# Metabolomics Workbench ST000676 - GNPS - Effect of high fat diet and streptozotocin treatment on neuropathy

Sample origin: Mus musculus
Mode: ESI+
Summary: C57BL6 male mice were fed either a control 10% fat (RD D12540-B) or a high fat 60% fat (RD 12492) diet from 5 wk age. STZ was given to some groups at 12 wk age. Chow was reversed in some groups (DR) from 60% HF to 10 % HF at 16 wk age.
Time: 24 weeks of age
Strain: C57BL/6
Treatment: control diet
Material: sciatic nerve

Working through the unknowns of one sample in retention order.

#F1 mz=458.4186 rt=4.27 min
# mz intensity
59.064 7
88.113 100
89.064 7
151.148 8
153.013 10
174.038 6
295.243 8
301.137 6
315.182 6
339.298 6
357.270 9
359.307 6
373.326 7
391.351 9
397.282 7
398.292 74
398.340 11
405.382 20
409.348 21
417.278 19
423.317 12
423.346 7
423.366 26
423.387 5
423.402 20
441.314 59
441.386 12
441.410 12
Low-mass fragments fit 151.148 C11H19+, 88.113 C5H14N+. No confident formula. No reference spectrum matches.

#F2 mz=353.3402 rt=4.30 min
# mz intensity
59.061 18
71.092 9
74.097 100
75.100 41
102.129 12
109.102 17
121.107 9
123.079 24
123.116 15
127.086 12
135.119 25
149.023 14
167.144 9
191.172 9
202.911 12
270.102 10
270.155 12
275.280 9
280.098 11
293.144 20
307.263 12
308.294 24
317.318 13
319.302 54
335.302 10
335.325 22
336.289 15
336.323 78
Neutral losses: 2 H2O to 317.318. Low-mass fragments fit 123.116 C9H15+, 59.061 C2H7N2+. No confident formula. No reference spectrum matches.

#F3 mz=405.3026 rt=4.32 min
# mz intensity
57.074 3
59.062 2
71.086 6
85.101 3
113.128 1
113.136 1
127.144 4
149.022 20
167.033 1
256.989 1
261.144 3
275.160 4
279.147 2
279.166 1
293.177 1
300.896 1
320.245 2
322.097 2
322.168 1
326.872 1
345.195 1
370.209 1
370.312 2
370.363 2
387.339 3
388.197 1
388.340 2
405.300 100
Likely formula C25H40O4 ([M+H]+, ion C25H41O4+). This scan alone may not settle the call. Estimated probability 0.75.
Assigned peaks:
  71.086: C5H11+
  85.101: C6H13+
  149.022: C8H5O3+
  167.033: C8H7O4+
  405.300: precursor
Structure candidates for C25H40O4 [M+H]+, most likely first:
  2-O-(6-methylheptyl) 1-O-nonyl benzene-1,2-dicarboxylate, CCCCCCCCCOC(=O)c1ccccc1C(=O)OCCCCCC(C)C 0.07
  CC(C)CCCCCCOC(=O)c1ccccc1C(=O)OCCCCCC(C)C 0.06
  2-O-nonyl 1-O-octyl benzene-1,2-dicarboxylate, CCCCCCCCCOC(=O)c1ccccc1C(=O)OCCCCCCCC 0.03
  2-(14-methylhexadecoxycarbonyl)benzoic acid, CCC(C)CCCCCCCCCCCCCOC(=O)c1ccccc1C(=O)O 0.03
  not listed 0.81

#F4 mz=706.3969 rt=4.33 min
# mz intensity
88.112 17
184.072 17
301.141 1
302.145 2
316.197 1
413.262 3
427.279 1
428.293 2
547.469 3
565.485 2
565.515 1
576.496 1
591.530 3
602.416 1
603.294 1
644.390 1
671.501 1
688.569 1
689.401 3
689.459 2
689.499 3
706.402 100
Low-mass fragments fit 88.112 C5H14N+. Formula candidates: C41H56NO9+ (score 0.12, explains 57%). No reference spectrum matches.

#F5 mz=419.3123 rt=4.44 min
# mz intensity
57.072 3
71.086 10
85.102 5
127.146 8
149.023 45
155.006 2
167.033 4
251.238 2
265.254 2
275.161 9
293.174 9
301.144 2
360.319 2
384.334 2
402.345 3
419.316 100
Low-mass fragments fit 85.102 C6H13+, 71.086 C5H11+. No confident formula. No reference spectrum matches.

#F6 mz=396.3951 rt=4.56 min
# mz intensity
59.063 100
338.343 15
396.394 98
Best ion formula, uncertain: C24H50N3O+. This ion alone may not settle the call.

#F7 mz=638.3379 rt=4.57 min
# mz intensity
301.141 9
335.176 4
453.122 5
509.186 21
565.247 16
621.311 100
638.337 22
Best ion formula, uncertain: C33H54NO7P2+. Estimated probability 0.59.
Assigned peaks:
  453.122: C21H27O7P2+
  509.186: C25H35O7P2+
  565.247: C29H43O7P2+ loss of C4H11N
  621.311: C33H51O7P2+ loss of NH3
  638.337: precursor
Structure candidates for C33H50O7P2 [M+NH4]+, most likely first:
  CC(C)(C)c1ccc(OP2OCC3(CO2)COP(=O)(Oc2ccc(C(C)(C)C)cc2C(C)(C)C)OC3)c(C(C)(C)C)c1 0.39
  not listed 0.61

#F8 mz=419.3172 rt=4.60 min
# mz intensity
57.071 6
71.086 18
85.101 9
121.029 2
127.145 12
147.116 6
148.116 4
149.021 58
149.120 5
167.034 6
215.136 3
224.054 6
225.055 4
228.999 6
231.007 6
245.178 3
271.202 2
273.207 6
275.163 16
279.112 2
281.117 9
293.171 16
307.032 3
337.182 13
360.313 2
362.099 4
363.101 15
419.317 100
Ion formula C26H43O4+; adduct and structure open. This scan alone may not settle the call.
